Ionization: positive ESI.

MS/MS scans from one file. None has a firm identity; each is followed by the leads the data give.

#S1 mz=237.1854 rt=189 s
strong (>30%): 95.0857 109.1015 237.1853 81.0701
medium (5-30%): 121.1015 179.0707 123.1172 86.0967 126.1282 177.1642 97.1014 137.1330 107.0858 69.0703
Losses from the precursor: C2H4O2 to 177.1642. By mass alone: 137.1330 C10H17+, 123.1172 C9H15+, 121.1015 C9H13+, 109.1015 C8H13+, 107.0858 C8H11+, 97.1014 C7H13+, 95.0857 C7H11+, 86.0967 C5H12N+, 81.0701 C6H9+, 69.0703 C5H9+.

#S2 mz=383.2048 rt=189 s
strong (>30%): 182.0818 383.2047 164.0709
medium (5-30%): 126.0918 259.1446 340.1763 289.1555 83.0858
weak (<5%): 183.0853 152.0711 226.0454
By mass alone: 126.0918 C7H12NO+, 83.0858 C6H11+. Ranked ion formulas (unconfirmed): C14H32N4O6P+ 0.20.

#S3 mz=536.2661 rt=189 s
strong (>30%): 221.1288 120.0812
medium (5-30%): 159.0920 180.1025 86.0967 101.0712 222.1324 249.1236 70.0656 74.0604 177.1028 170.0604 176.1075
By mass alone: 159.0920 C10H11N2+, 120.0812 C8H10N+, 101.0712 C4H9N2O+, 86.0967 C5H12N+, 74.0604 C3H8NO+, 70.0656 C4H8N+. Ranked ion formulas (unconfirmed): C32H34N5O3+ 0.17.

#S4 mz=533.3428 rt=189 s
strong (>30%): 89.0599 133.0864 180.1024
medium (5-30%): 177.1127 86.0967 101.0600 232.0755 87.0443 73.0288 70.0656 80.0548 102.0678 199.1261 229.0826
By mass alone: 133.0864 C6H13O3+, 101.0600 C5H9O2+, 89.0599 C4H9O2+, 87.0443 C4H7O2+, 86.0967 C5H12N+, 73.0288 C3H5O2+, 70.0656 C4H8N+.

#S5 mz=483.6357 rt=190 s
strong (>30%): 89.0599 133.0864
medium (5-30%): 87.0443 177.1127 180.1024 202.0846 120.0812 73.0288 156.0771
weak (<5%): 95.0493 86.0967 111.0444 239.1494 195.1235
By mass alone: 156.0771 C6H10N3O2+, 133.0864 C6H13O3+, 120.0812 C8H10N+, 89.0599 C4H9O2+, 87.0443 C4H7O2+, 73.0288 C3H5O2+.

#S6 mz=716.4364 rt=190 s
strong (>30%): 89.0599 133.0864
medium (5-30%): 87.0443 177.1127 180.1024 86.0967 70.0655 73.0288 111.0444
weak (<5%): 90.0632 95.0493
By mass alone: 133.0864 C6H13O3+, 111.0444 C6H7O2+, 89.0599 C4H9O2+, 87.0443 C4H7O2+, 86.0967 C5H12N+, 73.0288 C3H5O2+, 70.0655 C4H8N+. Ranked ion formulas (unconfirmed): C33H67NO13P+ 0.15.

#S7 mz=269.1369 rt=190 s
strong (>30%): 269.1365 [precursor]
weak (<5%): 126.0918 81.0702 [C6H9+] 122.0968 252.1598 121.1016 [C9H13+] 95.0857 [C7H11+] 121.0652 [C8H9O+] 102.0552 229.1088 107.0858 [C8H11+] 243.0770 251.1274 93.0701 [C7H9+]
Likely formula C12H22O5 ([M+Na]+, ion C12H22NaO5+). This ion alone may not settle the call. Estimated probability 0.92.

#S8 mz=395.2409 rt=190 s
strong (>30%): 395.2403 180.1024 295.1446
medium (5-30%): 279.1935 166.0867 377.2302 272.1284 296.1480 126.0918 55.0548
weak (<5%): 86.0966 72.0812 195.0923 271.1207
Losses from the precursor: H2O to 377.2302. By mass alone: 126.0918 C7H12NO+, 86.0966 C5H12N+, 72.0812 C4H10N+, 55.0548 C4H7+.

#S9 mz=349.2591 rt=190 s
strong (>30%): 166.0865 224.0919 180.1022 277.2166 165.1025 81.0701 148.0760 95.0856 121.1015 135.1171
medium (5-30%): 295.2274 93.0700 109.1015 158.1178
Losses from the precursor: 3 H2O to 295.2274. By mass alone: 165.1025 C9H13N2O+, 158.1178 C8H16NO2+, 135.1171 C10H15+, 121.1015 C9H13+, 109.1015 C8H13+, 95.0856 C7H11+, 93.0700 C7H9+, 81.0701 C6H9+.

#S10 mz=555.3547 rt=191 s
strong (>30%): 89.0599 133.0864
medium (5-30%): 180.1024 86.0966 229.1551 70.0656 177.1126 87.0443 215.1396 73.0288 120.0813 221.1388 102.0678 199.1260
By mass alone: 133.0864 C6H13O3+, 120.0813 C8H10N+, 89.0599 C4H9O2+, 87.0443 C4H7O2+, 86.0966 C5H12N+, 73.0288 C3H5O2+, 70.0656 C4H8N+.

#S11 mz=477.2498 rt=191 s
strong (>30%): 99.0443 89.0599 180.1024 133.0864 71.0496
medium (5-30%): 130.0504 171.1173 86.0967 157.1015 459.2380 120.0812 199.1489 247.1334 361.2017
By mass alone: 171.1173 C13H15+, 157.1015 C12H13+, 133.0864 C6H13O3+, 130.0504 C5H8NO3+, 120.0812 C8H10N+, 99.0443 C5H7O2+, 89.0599 C4H9O2+, 86.0967 C5H12N+, 71.0496 C4H7O+.

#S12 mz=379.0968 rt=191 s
strong (>30%): 236.0380 [C11H10NO3S+] 254.1026 [C12H16NO5+] 70.0656 [C4H8N+]
medium (5-30%): 379.0966 [precursor] 333.0910 [C16H17N2O4S+] 236.0920 [C12H14NO4+] 303.1347 [C16H19N2O4+] 255.1040 237.0412 257.1290 [C15H17N2O2+] 315.1231 325.1078 297.1128 166.0867 [C9H12NO2+]
Likely formula C17H18N2O6S ([M+H]+, ion C17H19N2O6S+). Estimated probability 0.77.

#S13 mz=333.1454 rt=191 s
strong (>30%): 255.1132 [C15H15N2O2+] 257.1289 [C15H17N2O2+] 130.0657 [C9H8N+] 301.1188 [C16H17N2O4+] 210.1132 [C11H16NO3+] 283.1082 [C16H15N2O3+] 303.1345 [C16H19N2O4+] 241.0976 [C14H13N2O2+]
medium (5-30%): 144.0813 [C10H10N+] 256.1168 188.0712 [C11H10NO2+] 302.1223 86.0967 [C5H12N+] 285.1240 [C16H17N2O3+]
Tentative composition C17H21N2O5+. Estimated probability 0.63.

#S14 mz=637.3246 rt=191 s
strong (>30%): 344.1734 [C19H24N2O4+•] 343.1659 [C19H23N2O4+]
medium (5-30%): 345.1771 271.1445 [C16H19N2O2+]
Likely formula C17H22N2O4 ([2M+H]+, ion C34H45N4O8+). This ion alone may not settle the call. Estimated probability 0.81.

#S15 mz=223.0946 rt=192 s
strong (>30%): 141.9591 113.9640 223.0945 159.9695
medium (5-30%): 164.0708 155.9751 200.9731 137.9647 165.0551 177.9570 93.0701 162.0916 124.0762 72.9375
Tentative composition C10H16NaO4+. This spectrum alone may not be enough to confirm it. Some main peaks are unassigned, so the spectrum may be mixed.

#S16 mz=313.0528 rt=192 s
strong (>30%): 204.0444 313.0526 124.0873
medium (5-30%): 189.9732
Composition C12H14ClN4O2S+; not identified further.

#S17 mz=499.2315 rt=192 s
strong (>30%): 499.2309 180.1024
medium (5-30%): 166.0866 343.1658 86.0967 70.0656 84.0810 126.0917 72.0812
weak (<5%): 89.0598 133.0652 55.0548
By mass alone: 126.0917 C7H12NO+, 89.0598 C4H9O2+, 86.0967 C5H12N+, 84.0810 C5H10N+, 72.0812 C4H10N+, 70.0656 C4H8N+, 55.0548 C4H7+.

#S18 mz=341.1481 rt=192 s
strong (>30%): 341.1478 [precursor] 126.0918 [C7H12NO+] 217.0714 [C10H12NNaO3+•]
medium (5-30%): 83.0858 [C6H11+] 55.0548 [C4H7+] 202.0846 [C10H13NNaO2+] 127.0951 184.0433 325.1527 218.0747
weak (<5%): 313.1527 [C16H22N2NaO3+] 212.1287 [C11H18NO3+] 147.0660 [C6H11O4+] 322.2018
Likely formula C17H22N2O4 ([M+Na]+, ion C17H22N2NaO4+). This ion alone may not settle the call. Estimated probability 0.89.

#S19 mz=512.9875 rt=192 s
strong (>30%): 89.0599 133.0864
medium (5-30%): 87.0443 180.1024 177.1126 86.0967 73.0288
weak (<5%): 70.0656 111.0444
By mass alone: 133.0864 C6H13O3+, 89.0599 C4H9O2+, 87.0443 C4H7O2+, 86.0967 C5H12N+, 73.0288 C3H5O2+.

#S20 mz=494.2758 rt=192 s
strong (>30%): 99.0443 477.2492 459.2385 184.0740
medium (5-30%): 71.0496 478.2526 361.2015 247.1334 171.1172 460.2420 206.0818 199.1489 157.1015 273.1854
Losses from the precursor: NH3 to 477.2492, H2O + NH3 to 459.2385. Ranked ion formulas (unconfirmed): C26H40NO8+ 0.86. If C26H40NO8+: fragment formulas: 477.2492 C26H37O8+, 459.2385 C26H35O7+, 361.2015 C21H29O5+, 273.1854 C18H25O2+, 247.1334 C15H19O3+, 206.0818 C11H12NO3+, 199.1489 C15H19+, 171.1172 C13H15+, 157.1015 C12H13+, 99.0443 C5H7O2+, 71.0496 C4H7O+.

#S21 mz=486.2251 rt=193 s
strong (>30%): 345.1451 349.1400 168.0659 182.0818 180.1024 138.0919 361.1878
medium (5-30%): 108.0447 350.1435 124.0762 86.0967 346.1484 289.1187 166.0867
By mass alone: 168.0659 C8H10NO3+, 138.0919 C8H12NO+, 124.0762 C7H10NO+, 108.0447 C6H6NO+, 86.0967 C5H12N+.

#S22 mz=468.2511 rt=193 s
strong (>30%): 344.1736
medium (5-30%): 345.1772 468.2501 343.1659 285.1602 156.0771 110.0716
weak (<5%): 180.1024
By mass alone: 156.0771 C6H10N3O2+, 110.0716 C5H8N3+.

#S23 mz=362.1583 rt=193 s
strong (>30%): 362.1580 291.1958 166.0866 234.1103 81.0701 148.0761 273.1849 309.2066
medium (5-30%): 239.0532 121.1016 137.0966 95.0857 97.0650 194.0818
By mass alone: 137.0966 C9H13O+, 121.1016 C9H13+, 97.0650 C6H9O+, 95.0857 C7H11+, 81.0701 C6H9+.

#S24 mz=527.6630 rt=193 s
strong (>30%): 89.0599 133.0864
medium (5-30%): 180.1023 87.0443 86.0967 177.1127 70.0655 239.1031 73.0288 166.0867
By mass alone: 133.0864 C6H13O3+, 89.0599 C4H9O2+, 87.0443 C4H7O2+, 86.0967 C5H12N+, 73.0288 C3H5O2+, 70.0655 C4H8N+.

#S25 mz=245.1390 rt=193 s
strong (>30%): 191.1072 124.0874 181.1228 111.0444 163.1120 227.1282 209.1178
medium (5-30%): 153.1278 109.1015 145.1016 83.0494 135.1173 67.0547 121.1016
Losses from the precursor: H2O to 227.1282, 2 H2O to 209.1178, 3 H2O to 191.1072, CH2O2 + H2O to 181.1228. By mass alone: 153.1278 C10H17O+, 135.1173 C10H15+, 124.0874 C6H10N3+, 121.1016 C9H13+, 111.0444 C6H7O2+, 109.1015 C8H13+, 83.0494 C5H7O+, 67.0547 C5H7+.

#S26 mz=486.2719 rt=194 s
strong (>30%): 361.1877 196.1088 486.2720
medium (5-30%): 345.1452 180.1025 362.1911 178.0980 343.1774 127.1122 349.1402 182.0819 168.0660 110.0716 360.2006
By mass alone: 168.0660 C8H10NO3+, 127.1122 C8H15O+, 110.0716 C5H8N3+.

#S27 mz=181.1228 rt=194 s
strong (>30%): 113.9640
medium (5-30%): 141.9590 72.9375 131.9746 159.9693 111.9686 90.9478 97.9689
Composition C11H17O2+; not identified further. May be an in-source fragment. Some main peaks are unassigned, so the spectrum may be mixed.

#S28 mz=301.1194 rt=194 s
strong (>30%): 257.1290 [C15H17N2O2+] 180.1025 [C10H14NO2+] 241.0976 [C14H13N2O2+] 285.1238 283.1086 [C16H15N2O3+]
medium (5-30%): 124.0762 [C7H10NO+] 255.1133 [C15H15N2O2+] 136.0399 [C7H6NO2+] 148.0762 [C9H10NO+] 229.1340 [C14H17N2O+] 229.0977 [C13H13N2O2+] 243.1133 [C14H15N2O2+] 226.0743 [C13H10N2O2+•] 242.1008
Likely formula C16H16N2O4 ([M+H]+, ion C16H17N2O4+). Estimated probability 0.85.
Possible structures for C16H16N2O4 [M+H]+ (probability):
- 7% C=CC1=C(C)C(=O)NC1=CC1=C(C)C(=CCC(=O)O)C(=O)N1 (in silico)
- 7% C=CC1=C(C)C(=CC2=C(C)C(=CCC(=O)O)C(=O)N2)NC1=O (in silico)
- 86% not listed

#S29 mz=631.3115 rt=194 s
strong (>30%): 202.0849 [C10H13NNaO2+] 180.1024 [C10H14NO2+] 86.0967 [C5H12N+] 337.1527 [C18H22N2NaO3+] 70.0656 [C4H8N+] 148.0739 [C7H11NNaO+] 216.0636 [C10H11NNaO3+] 315.1687 [C16H24N2NaO3+] 72.0813 [C4H10N+] 508.2448 217.0715 [C9H13O6+] 313.1531 [C16H22N2NaO3+] 506.2273 [C26H33N3NaO6+]
medium (5-30%): 381.1423
Likely formula C33H44N4O7 ([M+Na]+, ion C33H44N4NaO7+). Likely class: Tetrapyrroles and derivatives. This ion alone may not settle the call. Estimated probability 0.89.
